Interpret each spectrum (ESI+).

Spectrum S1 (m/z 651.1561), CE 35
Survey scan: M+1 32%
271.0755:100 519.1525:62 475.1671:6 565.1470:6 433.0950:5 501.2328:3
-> Tentative formulas, best first: C24H38NaO15P2+, score 0.12. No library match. tR 50.1 min.

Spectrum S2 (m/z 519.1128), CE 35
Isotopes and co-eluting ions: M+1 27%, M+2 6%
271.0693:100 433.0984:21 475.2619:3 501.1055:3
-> Best ion formula, uncertain: C24H23O13+. A better scan would help confirm this. Much of the strong signal is not assigned to this ion. tR 50.2 min.

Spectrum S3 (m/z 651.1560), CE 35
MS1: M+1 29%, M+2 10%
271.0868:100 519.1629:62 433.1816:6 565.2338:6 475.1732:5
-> Tentative formulas, best first: C21H37N2O17P2+, score 0.09. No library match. tR 50.0 min.

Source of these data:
Listed for the study as a whole: Petroselinum crispum, blank sample
Acquired on: LTQ-FT (Thermo Fisher Scientific)
Sample metadata: tissue: shoot; treatment: cultivation shelf grown; cultivar: Paramount; organism: Petroselinum crispum
Study: LC-MS analysis of parsley
Accession: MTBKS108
